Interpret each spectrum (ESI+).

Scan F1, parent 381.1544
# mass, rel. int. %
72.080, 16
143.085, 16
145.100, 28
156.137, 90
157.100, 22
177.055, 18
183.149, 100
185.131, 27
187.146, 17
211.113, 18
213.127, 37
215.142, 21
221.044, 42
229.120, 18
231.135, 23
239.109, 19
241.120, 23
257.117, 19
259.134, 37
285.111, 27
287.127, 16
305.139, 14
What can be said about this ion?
Ion formula probably C19H25O8+. This scan alone may not settle the call. Retention time: 3.3 min.

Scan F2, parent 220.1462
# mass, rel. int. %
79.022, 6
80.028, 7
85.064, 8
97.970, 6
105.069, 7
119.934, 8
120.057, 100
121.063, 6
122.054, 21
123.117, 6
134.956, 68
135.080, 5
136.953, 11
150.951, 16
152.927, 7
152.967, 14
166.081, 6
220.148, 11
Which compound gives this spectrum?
Ion formula probably C11H23ClNO+. This spectrum alone may not be enough to confirm it. Some main peaks are unassigned, so the spectrum may be mixed. Retention time: 0.5 min.

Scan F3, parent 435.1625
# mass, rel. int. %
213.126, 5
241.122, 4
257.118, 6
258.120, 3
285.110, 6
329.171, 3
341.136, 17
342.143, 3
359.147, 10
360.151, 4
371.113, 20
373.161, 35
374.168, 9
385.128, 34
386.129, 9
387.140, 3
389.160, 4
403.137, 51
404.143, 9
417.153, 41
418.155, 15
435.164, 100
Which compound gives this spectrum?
C20H28NaO9+; most likely C20H28O9 as [M+Na]+. No structure assigned. Retention time: 3.5 min.
Peak formulas, by exact mass: m/z 435.164 precursor; m/z 417.153 C20H26NaO8+ loss of H2O; m/z 403.137 C19H24NaO8+ loss of CH4O; m/z 387.140 C19H24NaO7+ loss of CH4O2; m/z 374.168 C19H27NaO6+•; m/z 373.161 C19H26NaO6+ loss of CH2O3; m/z 329.171 C18H26NaO4+; m/z 241.122 C16H17O2+; m/z 213.126 C15H17O+

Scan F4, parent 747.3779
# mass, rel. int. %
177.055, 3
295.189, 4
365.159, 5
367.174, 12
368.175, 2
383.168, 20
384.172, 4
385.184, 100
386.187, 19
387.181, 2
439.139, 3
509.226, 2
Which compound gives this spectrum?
Ion formula probably C34H60NaO16+. Another ion of the same compound would help confirm this. Retention time: 3.4 min.
Peak formulas, by exact mass: m/z 365.159 C19H25O7+; m/z 295.189 C17H27O4+

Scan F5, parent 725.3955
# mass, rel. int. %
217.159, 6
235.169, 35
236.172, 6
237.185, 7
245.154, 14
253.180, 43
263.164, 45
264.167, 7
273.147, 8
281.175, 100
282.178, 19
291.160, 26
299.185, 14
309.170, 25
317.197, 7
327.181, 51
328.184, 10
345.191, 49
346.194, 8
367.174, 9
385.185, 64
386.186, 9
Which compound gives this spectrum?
Ion formula probably C34H61O16+. Retention time: 3.4 min.
Peak formulas, by exact mass: m/z 385.185 C19H29O8+; m/z 367.174 C19H27O7+; m/z 345.191 C17H29O7+; m/z 327.181 C17H27O6+; m/z 317.197 C16H29O6+; m/z 309.170 C17H25O5+; m/z 299.185 C16H27O5+; m/z 291.160 C17H23O4+; m/z 281.175 C16H25O4+; m/z 273.147 C17H21O3+; m/z 263.164 C16H23O3+; m/z 253.180 C15H25O3+; m/z 245.154 C16H21O2+; m/z 237.185 C15H25O2+; m/z 235.169 C15H23O2+; m/z 217.159 C15H21O+

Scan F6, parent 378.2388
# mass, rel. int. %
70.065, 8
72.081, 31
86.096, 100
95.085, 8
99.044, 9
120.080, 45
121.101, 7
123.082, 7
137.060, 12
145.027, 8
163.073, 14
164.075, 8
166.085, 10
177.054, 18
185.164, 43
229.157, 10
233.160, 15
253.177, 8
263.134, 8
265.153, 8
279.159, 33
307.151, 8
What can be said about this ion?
C20H32N3O4+; most likely C20H31N3O4 as [M+H]+. No structure assigned. Retention time: 2.9 min.
Chance of each structure for C20H31N3O4 [M+H]+: Leu-Val-Phe, CC(C)CC(N)C(=O)NC(C(=O)NC(Cc1ccccc1)C(=O)O)C(C)C, p=0.19; Ile-Val-Phe, CCC(C)C(N)C(=O)NC(C(=O)NC(Cc1ccccc1)C(=O)O)C(C)C, p=0.10; Val-Ile-Phe, CCC(C)C(NC(=O)C(N)C(C)C)C(=O)NC(Cc1ccccc1)C(=O)O, p=0.07; Val-Leu-Phe, CC(C)CC(NC(=O)C(N)C(C)C)C(=O)NC(Cc1ccccc1)C(=O)O, p=0.06; none of these, p=0.58
Peak formulas, by exact mass: m/z 279.159 C16H23O4+ loss of C4H9N3; m/z 265.153 C14H21N2O3+; m/z 229.157 C14H19N3+•; m/z 185.164 C10H21N2O+; m/z 177.054 C10H9O3+; m/z 163.073 C8H9N3O+•; m/z 121.101 C9H13+; m/z 120.080 C8H10N+; m/z 99.044 C5H7O2+; m/z 95.085 C7H11+; m/z 86.096 C5H12N+; m/z 72.081 C4H10N+; m/z 70.065 C4H8N+

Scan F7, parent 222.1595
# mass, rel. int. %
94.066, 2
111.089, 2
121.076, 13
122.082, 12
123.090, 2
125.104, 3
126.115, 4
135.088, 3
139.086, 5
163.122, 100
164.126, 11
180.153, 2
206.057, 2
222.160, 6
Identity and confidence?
Fragments with one fitting formula: 163.122 C10H15N2+, 121.076 C7H9N2+. Formula candidates: C12H20N3O+ (score 0.11, explains 47%). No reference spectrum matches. Retention time: 2.7 min.

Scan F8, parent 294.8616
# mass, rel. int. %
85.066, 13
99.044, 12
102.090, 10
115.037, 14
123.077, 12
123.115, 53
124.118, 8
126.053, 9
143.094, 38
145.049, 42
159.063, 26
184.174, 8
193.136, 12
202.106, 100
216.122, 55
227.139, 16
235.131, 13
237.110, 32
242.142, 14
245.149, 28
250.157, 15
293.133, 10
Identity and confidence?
No confident formula. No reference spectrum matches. Retention time: 3.1 min.

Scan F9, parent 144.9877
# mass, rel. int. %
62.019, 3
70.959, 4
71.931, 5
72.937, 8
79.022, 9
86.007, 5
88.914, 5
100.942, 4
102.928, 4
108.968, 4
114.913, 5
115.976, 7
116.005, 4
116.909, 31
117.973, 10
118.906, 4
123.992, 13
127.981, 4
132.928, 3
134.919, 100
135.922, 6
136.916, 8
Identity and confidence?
Likely inorganic or metal-containing ion. Retention time: 0.3 min.

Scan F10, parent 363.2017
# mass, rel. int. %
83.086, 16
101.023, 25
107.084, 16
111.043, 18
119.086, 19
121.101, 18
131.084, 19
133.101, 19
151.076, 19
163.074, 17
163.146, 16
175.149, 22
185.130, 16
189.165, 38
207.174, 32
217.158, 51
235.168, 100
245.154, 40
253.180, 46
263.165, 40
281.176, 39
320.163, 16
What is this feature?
Fragments with one fitting formula: 151.076 C9H11O2+, 133.101 C10H13+, 121.101 C9H13+, 119.086 C9H11+, 101.023 C4H5O3+. No confident formula. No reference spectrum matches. Retention time: 3.4 min.

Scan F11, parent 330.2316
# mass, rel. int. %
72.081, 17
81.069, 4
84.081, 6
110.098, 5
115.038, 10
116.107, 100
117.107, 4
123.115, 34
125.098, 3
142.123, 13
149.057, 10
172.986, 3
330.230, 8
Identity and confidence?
Fragments with one fitting formula: 142.123 C8H16NO+, 116.107 C6H14NO+, 115.038 C5H7O3+, 84.081 C5H10N+, 72.081 C4H10N+. No confident formula. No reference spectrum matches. Retention time: 2.6 min.

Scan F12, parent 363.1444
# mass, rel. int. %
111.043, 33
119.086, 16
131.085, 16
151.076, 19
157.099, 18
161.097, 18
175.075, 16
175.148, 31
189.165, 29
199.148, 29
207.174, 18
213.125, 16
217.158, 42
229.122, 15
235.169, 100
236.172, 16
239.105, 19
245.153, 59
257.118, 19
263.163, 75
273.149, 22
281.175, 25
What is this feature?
Ion formula probably C19H23O7+. Retention time: 3.3 min.
Peak formulas, by exact mass: m/z 273.149 C17H21O3+ loss of C2H2O4; m/z 263.163 C16H23O3+ loss of C3O4; m/z 257.118 C16H17O3+; m/z 245.153 C16H21O2+; m/z 239.105 C16H15O2+; m/z 229.122 C15H17O2+; m/z 217.158 C15H21O+; m/z 199.148 C15H19+; m/z 175.148 C13H19+; m/z 175.075 C11H11O2+; m/z 151.076 C9H11O2+; m/z 131.085 C10H11+; m/z 119.086 C9H11+; m/z 111.043 C6H7O2+

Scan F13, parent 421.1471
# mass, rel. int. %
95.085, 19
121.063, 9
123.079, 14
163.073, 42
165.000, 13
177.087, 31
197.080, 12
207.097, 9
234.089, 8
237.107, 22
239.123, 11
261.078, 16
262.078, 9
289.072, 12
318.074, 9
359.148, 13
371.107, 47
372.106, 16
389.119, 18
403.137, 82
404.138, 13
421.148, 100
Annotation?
Neutral losses: H2O to 403.137, CH4O to 389.119. Fragments with one fitting formula: 95.085 C7H11+. No confident formula. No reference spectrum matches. Retention time: 3.2 min.

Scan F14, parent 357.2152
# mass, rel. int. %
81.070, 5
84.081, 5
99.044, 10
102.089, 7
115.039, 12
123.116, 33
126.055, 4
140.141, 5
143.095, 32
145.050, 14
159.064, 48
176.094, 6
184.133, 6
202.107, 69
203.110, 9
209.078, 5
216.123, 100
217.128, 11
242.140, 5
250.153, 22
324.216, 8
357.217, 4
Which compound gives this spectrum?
Likely magnesium adduct ion: MgC17H34N2O2Cl+. Retention time: 3.1 min.

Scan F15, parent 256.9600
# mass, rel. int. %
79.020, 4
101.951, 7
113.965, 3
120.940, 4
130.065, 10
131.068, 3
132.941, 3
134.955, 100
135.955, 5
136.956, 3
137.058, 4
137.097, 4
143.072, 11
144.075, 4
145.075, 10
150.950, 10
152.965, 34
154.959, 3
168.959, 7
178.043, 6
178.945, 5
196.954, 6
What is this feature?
Likely inorganic or metal-containing ion. Retention time: 0.3 min.

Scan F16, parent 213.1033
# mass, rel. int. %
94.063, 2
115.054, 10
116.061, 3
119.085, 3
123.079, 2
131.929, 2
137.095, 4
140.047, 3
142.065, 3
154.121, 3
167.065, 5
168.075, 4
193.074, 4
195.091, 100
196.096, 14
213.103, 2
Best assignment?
C13H13N2O+; most likely C13H12N2O as [M+H]+. No structure assigned. This scan alone may not settle the call. Retention time: 2.7 min.
Chance of each structure for C13H12N2O [M+H]+: Cordysinin C, CC(O)c1nccc2c1[nH]c1ccccc12, p=0.13; 2-(1H-perimidin-2-yl)ethanol, OCCC1=Nc2cccc3cccc(c23)N1, p=0.04; 2-(9H-beta-Carbolin-1-yl)ethanol, OCCc1nccc2c1[nH]c1ccccc12, p=0.04; none of these, p=0.79
Peak formulas, by exact mass: m/z 213.103 precursor; m/z 195.091 C13H11N2+ loss of H2O; m/z 115.054 C9H7+ loss of C4H6N2O

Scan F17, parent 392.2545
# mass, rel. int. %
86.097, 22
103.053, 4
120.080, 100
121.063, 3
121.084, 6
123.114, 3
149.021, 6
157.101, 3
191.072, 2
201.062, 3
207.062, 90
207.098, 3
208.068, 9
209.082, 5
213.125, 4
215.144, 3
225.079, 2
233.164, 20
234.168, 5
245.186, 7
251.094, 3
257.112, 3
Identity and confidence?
C21H34N3O4+; most likely C21H33N3O4 as [M+H]+. No structure assigned. Retention time: 3.2 min.
Chance of each structure for C21H33N3O4 [M+H]+: Phe-Ile-Ile, CCC(C)C(NC(=O)C(NC(=O)C(N)Cc1ccccc1)C(C)CC)C(=O)O, p=0.10; Phe-Leu-Ile, CCC(C)C(NC(=O)C(CC(C)C)NC(=O)C(N)Cc1ccccc1)C(=O)O, p=0.09; Phe-Ile-Leu, CCC(C)C(NC(=O)C(N)Cc1ccccc1)C(=O)NC(CC(C)C)C(=O)O, p=0.08; Leu-Phe-Leu, CC(C)CC(N)C(=O)NC(Cc1ccccc1)C(=O)NC(CC(C)C)C(=O)O, p=0.08; Phe-Leu-Leu, CC(C)CC(NC(=O)C(CC(C)C)NC(=O)C(N)Cc1ccccc1)C(=O)O, p=0.07; none of these, p=0.58
Peak formulas, by exact mass: m/z 245.186 C12H25N2O3+; m/z 233.164 C14H21N2O+; m/z 120.080 C8H10N+; m/z 103.053 C8H7+

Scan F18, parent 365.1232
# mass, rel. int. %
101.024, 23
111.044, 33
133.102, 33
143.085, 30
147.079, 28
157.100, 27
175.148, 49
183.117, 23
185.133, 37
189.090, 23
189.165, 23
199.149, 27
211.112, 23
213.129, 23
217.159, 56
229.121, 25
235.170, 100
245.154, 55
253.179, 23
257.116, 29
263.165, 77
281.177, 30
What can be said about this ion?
Neutral losses: C6H8O6 to 189.090. Fragments with one fitting formula: 143.085 C11H11+, 133.102 C10H13+, 111.044 C6H7O2+, 101.024 C4H5O3+. No confident formula. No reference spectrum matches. Retention time: 3.3 min.

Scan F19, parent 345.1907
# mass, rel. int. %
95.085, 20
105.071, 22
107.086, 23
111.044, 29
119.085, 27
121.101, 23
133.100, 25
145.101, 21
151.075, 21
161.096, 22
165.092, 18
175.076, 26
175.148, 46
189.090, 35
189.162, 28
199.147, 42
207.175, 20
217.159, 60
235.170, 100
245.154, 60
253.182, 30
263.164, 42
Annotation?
C17H29O7+; most likely C17H28O7 as [M+H]+. No structure assigned. Retention time: 3.4 min.
Chance of each structure for C17H28O7 [M+H]+: 3-hydroxytetradec-13-ene-1,3,4-tricarboxylic acid, C=CCCCCCCCCC(C(=O)O)C(O)(CCC(=O)O)C(=O)O, p=0.10; O=C1CCC(C(=O)O)(C(CCCCCCCCCCO)C(=O)O)O1, p=0.06; O=C(O)CCCCCCCCCCC(=O)CC(CC(=O)O)C(=O)O (in silico), p=0.03; none of these, p=0.81
Peak formulas, by exact mass: m/z 263.164 C16H23O3+ loss of CH6O4; m/z 245.154 C16H21O2+; m/z 217.159 C15H21O+; m/z 199.147 C15H19+; m/z 189.162 C14H21+; m/z 189.090 C12H13O2+; m/z 175.148 C13H19+; m/z 175.076 C11H11O2+; m/z 161.096 C11H13O+; m/z 151.075 C9H11O2+; m/z 145.101 C11H13+; m/z 133.100 C10H13+; m/z 121.101 C9H13+; m/z 119.085 C9H11+; m/z 111.044 C6H7O2+; m/z 107.086 C8H11+; m/z 95.085 C7H11+

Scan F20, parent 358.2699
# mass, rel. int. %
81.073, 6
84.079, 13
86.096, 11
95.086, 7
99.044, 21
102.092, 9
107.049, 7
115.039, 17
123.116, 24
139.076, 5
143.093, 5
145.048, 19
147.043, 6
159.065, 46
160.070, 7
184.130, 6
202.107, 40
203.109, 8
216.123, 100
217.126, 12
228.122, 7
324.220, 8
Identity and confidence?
Formula candidates: C18H36N3O4+ (score 0.88, explains 70%). Top candidate: [M+H]+ of C18H35N3O4. Under C18H36N3O4+: peaks explained: 228.122 C11H18NO4+, 216.123 C10H18NO4+, 202.107 C9H16NO4+, 159.065 C7H11O4+, 123.116 C9H15+, 115.039 C5H7O3+, 107.049 C7H7O+, 99.044 C5H7O2+, 95.086 C7H11+, 86.096 C5H12N+. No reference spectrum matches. Retention time: 3.1 min.

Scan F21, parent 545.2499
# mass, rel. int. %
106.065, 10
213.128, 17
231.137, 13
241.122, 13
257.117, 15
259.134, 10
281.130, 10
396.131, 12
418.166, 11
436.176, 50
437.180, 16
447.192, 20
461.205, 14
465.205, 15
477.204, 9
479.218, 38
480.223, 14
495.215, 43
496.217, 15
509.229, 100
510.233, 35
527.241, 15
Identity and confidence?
Neutral losses: 2 H2O to 509.229. Fragments with one fitting formula: 106.065 C7H8N+. No confident formula. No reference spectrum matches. Retention time: 3.4 min.

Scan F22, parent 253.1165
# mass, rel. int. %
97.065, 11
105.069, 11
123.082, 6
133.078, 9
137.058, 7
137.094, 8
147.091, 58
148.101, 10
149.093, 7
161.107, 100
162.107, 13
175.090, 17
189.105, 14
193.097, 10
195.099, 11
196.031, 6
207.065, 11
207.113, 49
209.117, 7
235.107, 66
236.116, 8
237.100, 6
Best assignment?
Tentatively 3-ethyl-2,5-pyrazinedipropanoic acid, CCc1nc(CCC(=O)O)cnc1CCC(=O)O or a related isomer (C12H16N2O4, [M+H]+). Class: Diazines. Retention time: 2.8 min.
Chance of each structure for C12H16N2O4 [M+H]+: 3-ethyl-2,5-pyrazinedipropanoic acid, CCc1nc(CCC(=O)O)cnc1CCC(=O)O, p=0.43; Cc1nc(CCC(=O)O)c(C)nc1CCC(=O)O, p=0.11; O=C(O)CCCc1cnc(CCCC(=O)O)cn1 (in silico), p=0.03; none of these, p=0.43
Peak formulas, by exact mass: m/z 235.107 C12H15N2O3+ loss of H2O; m/z 207.113 C11H15N2O2+ loss of CH2O2; m/z 207.065 C11H11O4+ loss of CH6N2; m/z 193.097 C10H13N2O2+ loss of C2H4O2; m/z 161.107 C10H13N2+ loss of C2H4O4; m/z 147.091 C9H11N2+; m/z 105.069 C8H9+; m/z 97.065 C6H9O+

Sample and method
Sample origin: Tetracladium marchalianum
MS platform: impact HD
Preparation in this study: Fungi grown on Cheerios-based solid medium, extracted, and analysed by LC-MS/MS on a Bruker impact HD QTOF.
Run details: medium: Cheerios-based medium; material: fungal culture extract
Project: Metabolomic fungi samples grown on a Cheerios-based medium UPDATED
